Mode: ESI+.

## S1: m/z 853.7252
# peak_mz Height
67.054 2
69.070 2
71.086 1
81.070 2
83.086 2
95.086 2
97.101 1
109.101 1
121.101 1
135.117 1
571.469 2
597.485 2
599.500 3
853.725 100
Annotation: Likely formula C53H98O6 ([M+Na]+, ion C53H98NaO6+). Class: Glycerolipids. Confidence 0.73.
Assigned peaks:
  853.725 C53H98NaO6+ (precursor)
  599.500 C37H68NaO4+
  597.485 C37H66NaO4+
  571.469 C35H64NaO4+
  135.117 C10H15+
  121.101 C9H13+
  109.101 C8H13+
  97.101 C7H13+
  95.086 C7H11+
  83.086 C6H11+
  81.070 C6H9+
  71.086 C5H11+
  69.070 C5H9+
  67.054 C5H7+

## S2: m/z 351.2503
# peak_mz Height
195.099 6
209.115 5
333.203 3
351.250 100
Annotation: Likely formula C19H36O4 ([M+Na]+, ion C19H36NaO4+). Confidence 0.79.
Chance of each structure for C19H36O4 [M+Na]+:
  methyl 7-[3-(1-hydroxynonyl)oxiran-2-yl]heptanoate, CCCCCCCCC(O)C1OC1CCCCCCC(=O)OC 0.06
  none of these 0.94
Assigned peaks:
  351.250 C19H36NaO4+ (precursor)
  209.115 C10H18NaO3+
  195.099 C9H16NaO3+

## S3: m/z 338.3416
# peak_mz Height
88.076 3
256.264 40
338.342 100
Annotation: Likely formula C22H43NO ([M+H]+, ion C22H44NO+). Confidence 0.74.
Chance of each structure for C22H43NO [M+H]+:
  N-cyclohexylhexadecanamide, CCCCCCCCCCCCCCCC(=O)NC1CCCCC1 0.11
  none of these 0.89
Assigned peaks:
  338.342 C22H44NO+ (precursor)
  256.264 C16H34NO+ (C6H10 lost)
  88.076 C4H10NO+

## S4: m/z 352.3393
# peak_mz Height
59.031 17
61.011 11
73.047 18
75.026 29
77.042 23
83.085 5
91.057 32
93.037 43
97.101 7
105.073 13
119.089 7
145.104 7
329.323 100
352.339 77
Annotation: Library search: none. No formula scored well.

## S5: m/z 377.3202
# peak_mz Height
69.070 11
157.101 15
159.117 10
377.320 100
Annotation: Best ion formula, uncertain: C28H41+. Confidence 0.79.
Chance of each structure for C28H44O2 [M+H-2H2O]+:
  CC(C)C(C)C=CC(C)C1CCC2C3=CC=C4CC(O)C(O)CC4(C)C3CCC21C 0.05
  CC1=C(C=CC2=CCCC3(C)C2CCC3C(C)C=CC(C)C(C)C)CC(O)CC1O 0.05
  none of these 0.90
Assigned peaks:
  377.320 C28H41+ (precursor)
  159.117 C12H15+
  157.101 C12H13+
  69.070 C5H9+

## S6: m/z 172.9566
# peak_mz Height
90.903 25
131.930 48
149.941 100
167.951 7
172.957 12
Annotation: Reads as inorganic or metal-containing ion. Confidence 0.80.

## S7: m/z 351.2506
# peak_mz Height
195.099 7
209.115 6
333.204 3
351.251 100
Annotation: Likely formula C19H36O4 ([M+Na]+, ion C19H36NaO4+). Confidence 0.79.
Chance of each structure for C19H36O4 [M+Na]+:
  methyl 7-[3-(1-hydroxynonyl)oxiran-2-yl]heptanoate, CCCCCCCCC(O)C1OC1CCCCCCC(=O)OC 0.06
  none of these 0.94
Assigned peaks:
  351.251 C19H36NaO4+ (precursor)
  209.115 C10H18NaO3+
  195.099 C9H16NaO3+

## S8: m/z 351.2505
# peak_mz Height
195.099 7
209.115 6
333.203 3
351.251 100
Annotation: Likely formula C19H36O4 ([M+Na]+, ion C19H36NaO4+). Confidence 0.79.
Chance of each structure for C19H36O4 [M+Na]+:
  methyl 7-[3-(1-hydroxynonyl)oxiran-2-yl]heptanoate, CCCCCCCCC(O)C1OC1CCCCCCC(=O)OC 0.06
  none of these 0.94
Assigned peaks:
  351.251 C19H36NaO4+ (precursor)
  209.115 C10H18NaO3+
  195.099 C9H16NaO3+

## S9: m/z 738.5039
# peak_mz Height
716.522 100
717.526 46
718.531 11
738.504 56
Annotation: Composition C39H74NNaO8P+; not identified further. A better scan would help confirm this. Much of the strong signal is not assigned to this ion.

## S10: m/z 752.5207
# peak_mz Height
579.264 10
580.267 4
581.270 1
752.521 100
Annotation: Composition C40H76NNaO8P+; not identified further. A better scan would help confirm this.

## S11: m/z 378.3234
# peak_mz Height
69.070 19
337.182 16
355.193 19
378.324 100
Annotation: Composition C28H41+; not identified further. The selected precursor is its M+1 isotope peak.

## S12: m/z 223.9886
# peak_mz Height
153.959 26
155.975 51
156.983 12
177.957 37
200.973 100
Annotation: Reads as inorganic or metal-containing ion. Confidence 0.80.

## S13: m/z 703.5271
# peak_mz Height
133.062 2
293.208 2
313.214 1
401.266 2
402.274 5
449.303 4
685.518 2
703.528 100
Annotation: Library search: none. Tentative formulas, best first: C44H72NaO5+ 0.45. Mass differences fit H2O to 685.518.

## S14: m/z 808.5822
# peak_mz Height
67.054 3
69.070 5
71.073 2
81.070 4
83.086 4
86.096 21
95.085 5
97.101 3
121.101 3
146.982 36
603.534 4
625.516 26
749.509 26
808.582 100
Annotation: Likely formula C44H84NO8P ([M+Na]+, ion C44H84NNaO8P+). Class: Glycerophospholipids. Confidence 0.71.
Assigned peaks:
  808.582 C44H84NNaO8P+ (precursor)
  749.509 C41H75NaO8P+ (C3H9N lost)
  146.982 C2H5NaO4P+
  121.101 C9H13+
  97.101 C7H13+
  95.085 C7H11+
  86.096 C5H12N+
  83.086 C6H11+
  81.070 C6H9+
  69.070 C5H9+
  67.054 C5H7+

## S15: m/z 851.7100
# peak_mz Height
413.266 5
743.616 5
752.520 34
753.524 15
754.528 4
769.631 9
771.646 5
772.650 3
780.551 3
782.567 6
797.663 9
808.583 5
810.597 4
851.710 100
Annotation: Composition C53H96NaO6+; not identified further. A better scan would help confirm this.

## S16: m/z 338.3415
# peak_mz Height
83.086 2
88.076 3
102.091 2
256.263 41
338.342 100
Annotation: [M+H]+ of C22H43NO; probably N-cyclohexylhexadecanamide, CCCCCCCCCCCCCCCC(=O)NC1CCCCC1 or a near isomer. Class: Fatty Acyls. Confidence 0.75.
Chance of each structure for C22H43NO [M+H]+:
  N-cyclohexylhexadecanamide, CCCCCCCCCCCCCCCC(=O)NC1CCCCC1 0.75
  none of these 0.25
Assigned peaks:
  338.342 C22H44NO+ (precursor)
  256.263 C16H34NO+ (C6H10 lost)
  102.091 C5H12NO+
  88.076 C4H10NO+
  83.086 C6H11+

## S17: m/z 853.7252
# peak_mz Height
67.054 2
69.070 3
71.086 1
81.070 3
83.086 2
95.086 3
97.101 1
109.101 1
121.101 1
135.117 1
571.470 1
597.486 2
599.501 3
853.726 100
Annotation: Likely formula C53H98O6 ([M+Na]+, ion C53H98NaO6+). Class: Glycerolipids. Confidence 0.73.
Assigned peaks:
  853.726 C53H98NaO6+ (precursor)
  599.501 C37H68NaO4+
  597.486 C37H66NaO4+
  571.470 C35H64NaO4+
  135.117 C10H15+
  121.101 C9H13+
  109.101 C8H13+
  97.101 C7H13+
  95.086 C7H11+
  83.086 C6H11+
  81.070 C6H9+
  71.086 C5H11+
  69.070 C5H9+
  67.054 C5H7+

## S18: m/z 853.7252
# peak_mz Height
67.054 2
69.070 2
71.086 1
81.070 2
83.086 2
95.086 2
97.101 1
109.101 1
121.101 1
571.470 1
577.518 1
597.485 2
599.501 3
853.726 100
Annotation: Likely formula C53H98O6 ([M+Na]+, ion C53H98NaO6+). Class: Glycerolipids. Confidence 0.73.
Assigned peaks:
  853.726 C53H98NaO6+ (precursor)
  599.501 C37H68NaO4+
  597.485 C37H66NaO4+
  571.470 C35H64NaO4+
  121.101 C9H13+
  109.101 C8H13+
  97.101 C7H13+
  95.086 C7H11+
  83.086 C6H11+
  81.070 C6H9+
  71.086 C5H11+
  69.070 C5H9+
  67.054 C5H7+

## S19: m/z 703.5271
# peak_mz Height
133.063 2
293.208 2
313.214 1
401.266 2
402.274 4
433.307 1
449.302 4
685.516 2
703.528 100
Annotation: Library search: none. Tentative formulas, best first: C44H72NaO5+ 0.45. Mass differences fit H2O to 685.516.

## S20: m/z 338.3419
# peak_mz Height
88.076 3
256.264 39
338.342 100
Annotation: Likely formula C22H43NO ([M+H]+, ion C22H44NO+). Confidence 0.74.
Chance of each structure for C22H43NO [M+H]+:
  N-cyclohexylhexadecanamide, CCCCCCCCCCCCCCCC(=O)NC1CCCCC1 0.11
  none of these 0.89
Assigned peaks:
  338.342 C22H44NO+ (precursor)
  256.264 C16H34NO+ (C6H10 lost)
  88.076 C4H10NO+

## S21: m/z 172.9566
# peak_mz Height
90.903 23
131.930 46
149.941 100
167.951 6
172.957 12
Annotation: Reads as inorganic or metal-containing ion. Confidence 0.80.

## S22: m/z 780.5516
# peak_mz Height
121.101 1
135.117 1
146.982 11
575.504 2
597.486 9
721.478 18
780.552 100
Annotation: Likely formula C42H80NO8P ([M+Na]+, ion C42H80NNaO8P+). Class: Glycerophospholipids. Confidence 0.81.
Assigned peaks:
  780.552 C42H80NNaO8P+ (precursor)
  721.478 C39H71NaO8P+ (C3H9N lost)
  575.504 C37H67O4+
  146.982 C2H5NaO4P+
  135.117 C10H15+
  121.101 C9H13+

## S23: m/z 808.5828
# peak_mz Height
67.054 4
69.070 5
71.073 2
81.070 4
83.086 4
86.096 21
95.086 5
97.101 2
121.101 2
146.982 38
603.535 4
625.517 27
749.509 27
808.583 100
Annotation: Likely formula C44H84NO8P ([M+Na]+, ion C44H84NNaO8P+). Class: Glycerophospholipids. Confidence 0.71.
Assigned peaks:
  808.583 C44H84NNaO8P+ (precursor)
  749.509 C41H75NaO8P+ (C3H9N lost)
  603.535 C39H71O4+
  146.982 C2H5NaO4P+
  121.101 C9H13+
  97.101 C7H13+
  95.086 C7H11+
  86.096 C5H12N+
  83.086 C6H11+
  81.070 C6H9+
  69.070 C5H9+
  67.054 C5H7+

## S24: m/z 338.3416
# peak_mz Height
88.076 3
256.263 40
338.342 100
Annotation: Likely formula C22H43NO ([M+H]+, ion C22H44NO+). Confidence 0.74.
Chance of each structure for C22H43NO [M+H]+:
  N-cyclohexylhexadecanamide, CCCCCCCCCCCCCCCC(=O)NC1CCCCC1 0.11
  none of these 0.89
Assigned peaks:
  338.342 C22H44NO+ (precursor)
  256.263 C16H34NO+ (C6H10 lost)
  88.076 C4H10NO+

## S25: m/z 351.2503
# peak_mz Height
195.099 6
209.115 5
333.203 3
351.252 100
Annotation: Likely formula C19H36O4 ([M+Na]+, ion C19H36NaO4+). Confidence 0.79.
Chance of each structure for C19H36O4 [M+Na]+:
  methyl 7-[3-(1-hydroxynonyl)oxiran-2-yl]heptanoate, CCCCCCCCC(O)C1OC1CCCCCCC(=O)OC 0.06
  none of these 0.94
Assigned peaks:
  351.252 C19H36NaO4+ (precursor)
  209.115 C10H18NaO3+
  195.099 C9H16NaO3+

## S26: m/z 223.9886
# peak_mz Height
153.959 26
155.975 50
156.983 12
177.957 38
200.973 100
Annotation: Reads as inorganic or metal-containing ion. Confidence 0.80.

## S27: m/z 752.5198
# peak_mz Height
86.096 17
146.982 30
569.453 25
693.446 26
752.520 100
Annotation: Probably PC 32:2, C40H76NO8P, as [M+Na]+. Confidence 0.88.
Assigned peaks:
  752.520 C40H76NNaO8P+ (precursor)
  693.446 C37H67NaO8P+ (C3H9N lost)
  146.982 C2H5NaO4P+
  86.096 C5H12N+

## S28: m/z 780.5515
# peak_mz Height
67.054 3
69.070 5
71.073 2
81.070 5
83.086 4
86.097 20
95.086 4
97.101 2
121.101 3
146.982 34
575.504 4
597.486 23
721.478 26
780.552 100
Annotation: Likely formula C42H80NO8P ([M+Na]+, ion C42H80NNaO8P+). Class: Glycerophospholipids. Confidence 0.87.
Assigned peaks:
  780.552 C42H80NNaO8P+ (precursor)
  721.478 C39H71NaO8P+ (C3H9N lost)
  575.504 C37H67O4+
  146.982 C2H5NaO4P+
  121.101 C9H13+
  97.101 C7H13+
  95.086 C7H11+
  86.097 C5H12N+
  83.086 C6H11+
  81.070 C6H9+
  69.070 C5H9+
  67.054 C5H7+

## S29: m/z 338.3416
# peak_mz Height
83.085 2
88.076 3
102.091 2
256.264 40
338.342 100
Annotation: [M+H]+ of C22H43NO; probably N-cyclohexylhexadecanamide, CCCCCCCCCCCCCCCC(=O)NC1CCCCC1 or a near isomer. Class: Fatty Acyls. Confidence 0.75.
Chance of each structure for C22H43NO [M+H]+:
  N-cyclohexylhexadecanamide, CCCCCCCCCCCCCCCC(=O)NC1CCCCC1 0.75
  none of these 0.25
Assigned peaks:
  338.342 C22H44NO+ (precursor)
  256.264 C16H34NO+ (C6H10 lost)
  102.091 C5H12NO+
  88.076 C4H10NO+
  83.085 C6H11+
